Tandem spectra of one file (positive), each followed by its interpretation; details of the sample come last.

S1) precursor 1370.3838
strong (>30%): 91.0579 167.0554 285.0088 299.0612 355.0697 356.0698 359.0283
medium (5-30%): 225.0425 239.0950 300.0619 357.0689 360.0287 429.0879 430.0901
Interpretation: Reads as siloxane background ion. Confidence 0.95. RT 378 s.

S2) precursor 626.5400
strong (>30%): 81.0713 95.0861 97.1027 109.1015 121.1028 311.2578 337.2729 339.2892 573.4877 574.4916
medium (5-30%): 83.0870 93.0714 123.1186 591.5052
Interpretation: Precursor loses H2O + NH3 to 591.5052. Small ions: 109.1015 C8H13+, 95.0861 C7H11+. RT 391 s.

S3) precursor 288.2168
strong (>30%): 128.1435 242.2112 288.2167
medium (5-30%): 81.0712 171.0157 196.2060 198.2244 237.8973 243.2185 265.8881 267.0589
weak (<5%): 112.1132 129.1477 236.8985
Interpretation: Tentative composition C15H30NO4+. Confidence 0.76. RT 401 s.
Peaks: 288.2167 C15H30NO4+ precursor | 242.2112 C14H28NO2+ (CH2O2 lost) | 196.2060 C13H26N+ (C2H4O4 lost) | 128.1435 C8H18N+ (C7H12O4 lost) | 112.1132 C7H14N+ (C8H16O4 lost)

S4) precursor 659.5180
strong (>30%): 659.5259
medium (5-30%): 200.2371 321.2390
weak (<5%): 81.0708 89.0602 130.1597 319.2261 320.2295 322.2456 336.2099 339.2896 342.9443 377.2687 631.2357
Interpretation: Small ions: 130.1597 C8H20N+, 89.0602 C4H9O2+, 81.0708 C6H9+. RT 424 s.

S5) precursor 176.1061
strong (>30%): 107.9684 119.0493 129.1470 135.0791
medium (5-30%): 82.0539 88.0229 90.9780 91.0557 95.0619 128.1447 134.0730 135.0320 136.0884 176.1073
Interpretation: Tentative composition C11H14NO+. RT 425 s.

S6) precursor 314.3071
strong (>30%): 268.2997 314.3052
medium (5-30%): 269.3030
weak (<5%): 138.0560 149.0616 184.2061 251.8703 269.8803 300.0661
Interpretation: Tentative formulas, best first: C19H40NO2+ 0.50. If right, neutral C19H39NO2, [M+H]+. Under C19H40NO2+: fragment formulas: 268.2997 C18H38N+, 184.2061 C12H26N+. RT 428 s.

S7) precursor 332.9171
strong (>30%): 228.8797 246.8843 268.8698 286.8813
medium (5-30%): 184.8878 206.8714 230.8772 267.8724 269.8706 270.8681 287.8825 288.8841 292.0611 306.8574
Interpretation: Reads as inorganic or metal-containing ion. Confidence 0.80. RT 468 s.

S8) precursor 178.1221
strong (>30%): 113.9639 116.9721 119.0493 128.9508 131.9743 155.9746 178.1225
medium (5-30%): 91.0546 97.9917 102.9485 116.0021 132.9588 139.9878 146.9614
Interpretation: Tentative composition C11H16NO+. Much of the strong signal is not assigned to this ion. RT 468 s.

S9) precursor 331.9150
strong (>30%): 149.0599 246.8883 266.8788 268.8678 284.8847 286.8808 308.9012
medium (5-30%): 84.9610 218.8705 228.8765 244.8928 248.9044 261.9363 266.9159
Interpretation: Reads as inorganic or metal-containing ion. Confidence 0.80. RT 475 s.

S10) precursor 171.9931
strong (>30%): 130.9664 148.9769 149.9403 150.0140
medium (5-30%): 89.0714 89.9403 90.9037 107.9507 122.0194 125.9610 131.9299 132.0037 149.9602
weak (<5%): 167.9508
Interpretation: Reads as inorganic or metal-containing ion. Confidence 0.80. RT 496 s.

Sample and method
Study organism: Homo sapiens
Mass spectrometer: Q Exactive
Preparation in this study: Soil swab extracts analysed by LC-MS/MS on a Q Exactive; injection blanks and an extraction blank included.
Setting: pine forest
Health: post rupture
Treatment: corpse decomposition
Material: soil beneath corpse left hip
Time: 12 days since placement
Data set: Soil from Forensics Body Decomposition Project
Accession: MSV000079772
